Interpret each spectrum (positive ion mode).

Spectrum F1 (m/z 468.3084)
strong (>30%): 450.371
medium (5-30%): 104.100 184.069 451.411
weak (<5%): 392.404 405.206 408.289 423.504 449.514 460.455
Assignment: Tentative composition C22H47NO7P+. Some main peaks are unassigned, so the spectrum may be mixed. Observed at 830 s.

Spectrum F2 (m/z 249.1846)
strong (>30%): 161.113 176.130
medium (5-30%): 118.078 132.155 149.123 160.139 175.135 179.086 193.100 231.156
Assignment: The ion is C16H25O2+. A better scan would help confirm this. Some main peaks are unassigned, so the spectrum may be mixed. Observed at 743 s.

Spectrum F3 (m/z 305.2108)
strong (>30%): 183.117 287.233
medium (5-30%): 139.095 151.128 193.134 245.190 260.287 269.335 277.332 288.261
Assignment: The ion is C19H29O3+. A better scan would help confirm this. Some main peaks are unassigned, so the spectrum may be mixed. Observed at 808 s.

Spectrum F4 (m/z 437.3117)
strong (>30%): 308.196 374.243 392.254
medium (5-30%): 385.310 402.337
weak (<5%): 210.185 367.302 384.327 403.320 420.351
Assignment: Tentative composition C23H41N4O4+. Observed at 758 s.
Peak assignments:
  392.254 = C21H34N3O4+ (C2H7N lost)
  374.243 = C21H32N3O3+ (C2H9NO lost)
  308.196 = C16H26N3O3+

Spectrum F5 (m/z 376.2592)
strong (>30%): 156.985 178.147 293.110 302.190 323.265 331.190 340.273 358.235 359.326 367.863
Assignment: Tentative composition C21H34N3O3+. A better scan would help confirm this. Some main peaks are unassigned, so the spectrum may be mixed. Observed at 768 s.

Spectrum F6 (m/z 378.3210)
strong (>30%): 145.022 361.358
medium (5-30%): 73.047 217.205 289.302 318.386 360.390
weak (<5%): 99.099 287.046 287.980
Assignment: Tentative composition C20H44NO5+. A better scan would help confirm this. Some main peaks are unassigned, so the spectrum may be mixed. Observed at 713 s.

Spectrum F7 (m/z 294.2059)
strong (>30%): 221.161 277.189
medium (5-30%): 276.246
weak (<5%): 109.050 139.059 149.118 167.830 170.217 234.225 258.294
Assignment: Tentative composition C17H28NO3+. A better scan would help confirm this. Some main peaks are unassigned, so the spectrum may be mixed. Observed at 705 s.

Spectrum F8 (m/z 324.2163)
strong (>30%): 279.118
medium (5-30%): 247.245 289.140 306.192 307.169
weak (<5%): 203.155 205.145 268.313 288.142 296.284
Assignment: The ion is C18H30NO4+. A better scan would help confirm this. Some main peaks are unassigned, so the spectrum may be mixed. Observed at 778 s.

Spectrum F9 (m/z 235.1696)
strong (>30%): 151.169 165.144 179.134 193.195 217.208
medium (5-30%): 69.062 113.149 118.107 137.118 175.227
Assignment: Tentative composition C15H23O2+. A better scan would help confirm this. Some main peaks are unassigned, so the spectrum may be mixed. Observed at 824 s.

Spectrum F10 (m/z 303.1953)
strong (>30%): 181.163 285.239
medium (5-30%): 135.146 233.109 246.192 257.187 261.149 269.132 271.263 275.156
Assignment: The ion is C19H27O3+. A better scan would help confirm this. Some main peaks are unassigned, so the spectrum may be mixed. Observed at 725 s.

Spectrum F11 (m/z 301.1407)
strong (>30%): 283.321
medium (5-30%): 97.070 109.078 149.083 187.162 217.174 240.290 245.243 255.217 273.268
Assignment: The ion is C16H22NaO4+. Another ion of the same compound would help confirm this. Some main peaks are unassigned, so the spectrum may be mixed. Observed at 777 s.

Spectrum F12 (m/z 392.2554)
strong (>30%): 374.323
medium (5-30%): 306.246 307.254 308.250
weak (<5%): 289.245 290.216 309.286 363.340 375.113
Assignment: Tentative composition C21H34N3O4+. A better scan would help confirm this. Some main peaks are unassigned, so the spectrum may be mixed. Observed at 794 s.

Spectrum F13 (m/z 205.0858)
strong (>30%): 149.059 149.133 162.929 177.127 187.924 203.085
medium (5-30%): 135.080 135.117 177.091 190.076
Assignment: Tentative composition C12H13O3+. A better scan would help confirm this. Observed at 811 s.

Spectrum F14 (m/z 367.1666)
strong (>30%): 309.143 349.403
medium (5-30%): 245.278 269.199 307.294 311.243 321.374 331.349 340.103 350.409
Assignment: Tentative composition C24H24NaO2+. Another ion of the same compound would help confirm this. Some main peaks are unassigned, so the spectrum may be mixed. Observed at 829 s.

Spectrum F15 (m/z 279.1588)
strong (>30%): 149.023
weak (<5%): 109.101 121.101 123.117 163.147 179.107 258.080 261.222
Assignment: [M+H]+ of C16H22O4; a weak lead is Dibutyl phthalate, CCCCOC(=O)c1ccccc1C(=O)OCCCC or something close to it. Likely class: Benzene and substituted derivatives. Observed at 783 s.
Ranked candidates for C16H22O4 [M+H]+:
  Dibutyl phthalate, CCCCOC(=O)c1ccccc1C(=O)OCCCC, p=0.52
  Diisobutyl phthalate, CC(C)COC(=O)c1ccccc1C(=O)OCC(C)C, p=0.07
  MEHP, CCCCC(CC)COC(=O)c1ccccc1C(=O)O, p=0.05
  other, p=0.36
Peak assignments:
  149.023 = C8H5O3+

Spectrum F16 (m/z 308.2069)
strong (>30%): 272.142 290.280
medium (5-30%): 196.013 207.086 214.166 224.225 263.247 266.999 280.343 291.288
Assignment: Tentative composition C14H30NO6+. Another ion of the same compound would help confirm this. Some main peaks are unassigned, so the spectrum may be mixed. Observed at 704 s.

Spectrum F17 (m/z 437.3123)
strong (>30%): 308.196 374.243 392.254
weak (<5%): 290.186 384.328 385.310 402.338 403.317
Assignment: Tentative composition C23H41N4O4+. Observed at 820 s.
Peak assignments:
  392.254 = C21H34N3O4+ (C2H7N lost)
  374.243 = C21H32N3O3+ (C2H9NO lost)
  308.196 = C16H26N3O3+

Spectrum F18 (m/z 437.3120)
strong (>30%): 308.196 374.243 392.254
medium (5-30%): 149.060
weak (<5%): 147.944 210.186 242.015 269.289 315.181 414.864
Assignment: Tentative composition C23H41N4O4+. Observed at 693 s.
Peak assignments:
  392.254 = C21H34N3O4+ (C2H7N lost)
  374.243 = C21H32N3O3+ (C2H9NO lost)
  308.196 = C16H26N3O3+
  149.060 = C9H9O2+

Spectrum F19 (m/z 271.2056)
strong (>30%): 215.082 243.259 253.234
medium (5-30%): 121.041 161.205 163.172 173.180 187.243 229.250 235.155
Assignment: The ion is C19H27O+. A better scan would help confirm this. Some main peaks are unassigned, so the spectrum may be mixed. Observed at 798 s.

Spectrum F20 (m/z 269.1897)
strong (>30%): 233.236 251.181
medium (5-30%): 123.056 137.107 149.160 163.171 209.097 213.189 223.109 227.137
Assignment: Tentative composition C19H25O+. A better scan would help confirm this. Observed at 690 s.

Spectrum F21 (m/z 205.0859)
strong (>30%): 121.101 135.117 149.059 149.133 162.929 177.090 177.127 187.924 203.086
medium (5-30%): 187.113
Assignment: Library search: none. No formula scored well. Losses from the precursor: CO to 177.090. Observed at 750 s.

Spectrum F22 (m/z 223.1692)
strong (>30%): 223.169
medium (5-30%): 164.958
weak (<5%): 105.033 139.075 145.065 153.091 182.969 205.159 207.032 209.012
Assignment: Tentative composition C14H23O2+. Observed at 722 s.

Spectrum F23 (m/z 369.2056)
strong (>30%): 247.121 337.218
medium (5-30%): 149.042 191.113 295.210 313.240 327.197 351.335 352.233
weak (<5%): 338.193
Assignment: The ion is C23H29O4+. A better scan would help confirm this. Observed at 780 s.

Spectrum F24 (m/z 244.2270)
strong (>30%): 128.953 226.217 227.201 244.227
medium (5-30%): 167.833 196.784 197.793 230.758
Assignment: The ion is C14H30NO2+. Another ion of the same compound would help confirm this. Observed at 752 s.

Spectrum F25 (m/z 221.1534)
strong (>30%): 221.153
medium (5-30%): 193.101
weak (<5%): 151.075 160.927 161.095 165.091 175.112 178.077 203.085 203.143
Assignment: Likely formula C14H20O2 ([M+H]+, ion C14H21O2+). Observed at 804 s.

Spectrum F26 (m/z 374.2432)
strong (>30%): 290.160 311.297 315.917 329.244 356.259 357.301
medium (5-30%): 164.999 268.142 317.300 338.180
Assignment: Tentative composition C21H32N3O3+. Another ion of the same compound would help confirm this. Some main peaks are unassigned, so the spectrum may be mixed. Observed at 782 s.

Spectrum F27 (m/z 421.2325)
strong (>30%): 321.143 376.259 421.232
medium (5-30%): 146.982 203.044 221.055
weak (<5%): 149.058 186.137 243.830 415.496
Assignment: The ion is C18H39NaO7P+. Likely class: Organic phosphoric acids and derivatives. Observed at 816 s.
Peak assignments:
  421.232 = C18H39NaO7P+ (precursor)
  321.143 = C12H27NaO6P+
  221.055 = C6H15NaO5P+
  203.044 = C6H13NaO4P+
  146.982 = C2H5NaO4P+

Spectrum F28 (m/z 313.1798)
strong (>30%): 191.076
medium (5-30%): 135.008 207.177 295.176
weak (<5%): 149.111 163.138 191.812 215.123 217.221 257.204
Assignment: The ion is C20H25O3+. A better scan would help confirm this. Some main peaks are unassigned, so the spectrum may be mixed. Observed at 797 s.

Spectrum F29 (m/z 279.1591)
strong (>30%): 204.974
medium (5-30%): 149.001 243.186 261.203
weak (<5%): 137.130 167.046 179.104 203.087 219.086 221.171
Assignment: The ion is C16H23O4+. A better scan would help confirm this. Some main peaks are unassigned, so the spectrum may be mixed. Observed at 721 s.

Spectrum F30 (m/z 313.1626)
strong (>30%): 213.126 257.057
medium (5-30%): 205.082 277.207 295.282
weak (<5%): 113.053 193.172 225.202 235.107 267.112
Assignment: Tentative composition C14H26NaO6+. A better scan would help confirm this. Some main peaks are unassigned, so the spectrum may be mixed. Observed at 698 s.

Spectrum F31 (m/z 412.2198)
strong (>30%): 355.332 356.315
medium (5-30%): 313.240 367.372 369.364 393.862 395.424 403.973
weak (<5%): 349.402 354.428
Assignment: Tentative composition C21H31N3NaO4+. Another ion of the same compound would help confirm this. Some main peaks are unassigned, so the spectrum may be mixed. Observed at 781 s.

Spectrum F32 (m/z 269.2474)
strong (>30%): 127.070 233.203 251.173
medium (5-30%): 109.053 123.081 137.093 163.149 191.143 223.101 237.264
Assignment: The ion is C17H33O2+. A better scan would help confirm this. Some main peaks are unassigned, so the spectrum may be mixed. Observed at 761 s.

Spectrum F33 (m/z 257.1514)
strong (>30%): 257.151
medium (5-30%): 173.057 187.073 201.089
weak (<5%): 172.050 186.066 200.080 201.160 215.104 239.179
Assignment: Likely formula C15H22O2 ([M+Na]+, ion C15H22NaO2+). Another ion of the same compound would help confirm this. Observed at 696 s.
Peak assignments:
  257.151 = C15H22NaO2+ (precursor)
  215.104 = C12H16NaO2+ (C3H6 lost)
  201.089 = C11H14NaO2+ (C4H8 lost)
  187.073 = C10H12NaO2+ (C5H10 lost)
  186.066 = C10H11NaO2+•
  173.057 = C9H10NaO2+ (C6H12 lost)

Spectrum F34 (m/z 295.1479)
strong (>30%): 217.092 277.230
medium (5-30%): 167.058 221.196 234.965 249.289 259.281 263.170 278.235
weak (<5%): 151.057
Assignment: Tentative composition C23H19+. A better scan would help confirm this. Some main peaks are unassigned, so the spectrum may be mixed. Observed at 799 s.

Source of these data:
Organism or sample type: Homo sapiens
Mass spectrometer: LTQ Orbitrap Velos
This injection: treatment: icMERS-CoV infection; time: 12 h; method: lipidomics LC-MS/MS, positive mode, HSS T3, LTQ Orbitrap Velos; material: primary lung fibroblasts
Data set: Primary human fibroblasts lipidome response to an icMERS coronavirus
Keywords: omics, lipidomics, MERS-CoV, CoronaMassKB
